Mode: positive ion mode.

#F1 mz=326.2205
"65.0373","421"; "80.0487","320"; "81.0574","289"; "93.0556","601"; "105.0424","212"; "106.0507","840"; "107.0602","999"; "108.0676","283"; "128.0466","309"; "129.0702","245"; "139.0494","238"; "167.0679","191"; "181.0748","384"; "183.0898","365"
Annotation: Fragments with one fitting formula: 129.0702 C10H9+. Formula: undetermined. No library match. It comes off at 2.4 min.

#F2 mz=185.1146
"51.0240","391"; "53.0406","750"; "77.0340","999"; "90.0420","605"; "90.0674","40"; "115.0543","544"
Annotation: Formula: undetermined. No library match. It comes off at 3.3 min.

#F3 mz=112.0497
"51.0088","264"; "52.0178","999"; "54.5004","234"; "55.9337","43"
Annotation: Likely formula C4H5N3O ([M+H]+, ion C4H6N3O+). Estimated probability 0.76. It comes off at 0.4 min.
Fragment ions: m/z 52.0178 C3H2N+ loss of CH4N2O
Chance of each structure for C4H5N3O [M+H]+: 0.31 Cytosine, N=c1ccnc(O)[nH]1 | 0.69 none of these

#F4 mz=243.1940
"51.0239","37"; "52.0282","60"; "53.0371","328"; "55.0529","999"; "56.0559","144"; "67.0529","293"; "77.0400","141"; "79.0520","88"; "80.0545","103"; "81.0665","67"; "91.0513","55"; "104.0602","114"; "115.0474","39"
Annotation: Tentative composition C14H27O3+. Estimated probability 0.70. It comes off at 2.7 min.
Fragment ions: m/z 53.0371 C4H5+ loss of C10H22O3 | m/z 55.0529 C4H7+ loss of C10H20O3 | m/z 67.0529 C5H7+ loss of C9H20O3

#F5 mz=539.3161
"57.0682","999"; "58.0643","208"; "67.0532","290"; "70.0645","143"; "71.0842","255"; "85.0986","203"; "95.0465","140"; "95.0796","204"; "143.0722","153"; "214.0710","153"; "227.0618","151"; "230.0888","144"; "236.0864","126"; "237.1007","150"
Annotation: Fragments with one fitting formula: 71.0842 C5H11+, 70.0645 C4H8N+, 58.0643 C3H8N+, 57.0682 C4H9+. Formula: undetermined. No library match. It comes off at 2.5 min.

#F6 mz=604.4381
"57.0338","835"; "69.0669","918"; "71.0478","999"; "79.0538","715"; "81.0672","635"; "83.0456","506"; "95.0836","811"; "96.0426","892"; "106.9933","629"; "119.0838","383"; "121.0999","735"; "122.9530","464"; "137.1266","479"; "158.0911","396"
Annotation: Fragments with one fitting formula: 57.0338 C3H5O+. Formula: undetermined. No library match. It comes off at 2.8 min.

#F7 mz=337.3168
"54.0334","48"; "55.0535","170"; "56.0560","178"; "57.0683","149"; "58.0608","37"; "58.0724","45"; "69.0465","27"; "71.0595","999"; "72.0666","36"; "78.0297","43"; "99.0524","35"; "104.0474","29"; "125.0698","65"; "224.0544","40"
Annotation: Fragments with one fitting formula: 71.0595 C3H7N2+, 57.0683 C4H9+, 55.0535 C4H7+. Formula candidates: C21H41N2O+, score 0.11. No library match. It comes off at 3.4 min.

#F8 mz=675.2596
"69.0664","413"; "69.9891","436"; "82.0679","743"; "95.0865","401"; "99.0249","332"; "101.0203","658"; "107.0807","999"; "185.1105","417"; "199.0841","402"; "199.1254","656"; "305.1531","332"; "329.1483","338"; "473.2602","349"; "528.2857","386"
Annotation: Fragments with one fitting formula: 95.0865 C7H11+. Formula: undetermined. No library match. It comes off at 3.0 min.

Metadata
Organism: Antarctic bacteria
Acquired on: Agilent QTOF
Sample: medium: YES
Dataset: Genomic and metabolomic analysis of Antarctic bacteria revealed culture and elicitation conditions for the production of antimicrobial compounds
